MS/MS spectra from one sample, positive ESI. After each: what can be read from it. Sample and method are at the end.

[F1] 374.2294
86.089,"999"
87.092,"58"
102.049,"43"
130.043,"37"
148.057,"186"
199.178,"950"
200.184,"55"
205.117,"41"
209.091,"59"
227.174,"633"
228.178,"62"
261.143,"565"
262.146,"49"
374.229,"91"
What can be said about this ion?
Likely formula C17H31N3O6 ([M+H]+, ion C17H32N3O6+). Some main peaks are unassigned, so the spectrum may be mixed. RT = 1.6 min

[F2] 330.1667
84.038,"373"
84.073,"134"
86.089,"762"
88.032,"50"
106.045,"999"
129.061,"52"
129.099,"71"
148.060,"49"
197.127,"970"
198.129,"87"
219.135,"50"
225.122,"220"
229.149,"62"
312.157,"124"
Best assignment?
Tentative composition C14H24N3O6+. Some main peaks are unassigned, so the spectrum may be mixed. RT = 1.6 min

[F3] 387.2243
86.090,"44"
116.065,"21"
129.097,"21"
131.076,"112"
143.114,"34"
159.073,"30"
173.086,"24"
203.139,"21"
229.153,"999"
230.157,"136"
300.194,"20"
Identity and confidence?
Likely formula C17H30N4O6 ([M+H]+, ion C17H31N4O6+). Likely class: Polypeptides. A better scan would help confirm this. Confidence 0.92. RT = 1.7 min.
Structure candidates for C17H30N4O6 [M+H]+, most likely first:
  CCC(C)C(NC(=O)C1CCCN1C(=O)CNC(=O)C(N)C(C)O)C(=O)O (in silico) 0.08
  CC(C)CC(NC(=O)C1CCCN1C(=O)CNC(=O)C(N)C(C)O)C(=O)O (in silico) 0.03
  something else 0.89
Peak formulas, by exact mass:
  229.153 C11H21N2O3+ (loss of C6H10N2O3)

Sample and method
Species named by the depositors: Homo sapiens
Mass spectrometer: maXis
Preparation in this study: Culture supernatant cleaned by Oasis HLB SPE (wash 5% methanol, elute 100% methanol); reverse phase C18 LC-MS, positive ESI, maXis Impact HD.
Extract: SPE, 100% methanol elution
Method: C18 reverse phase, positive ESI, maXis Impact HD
Medium: tryptic soy broth
Material: culture supernatant
Setting: aerobic
Project: HMP cultures full set
Accession: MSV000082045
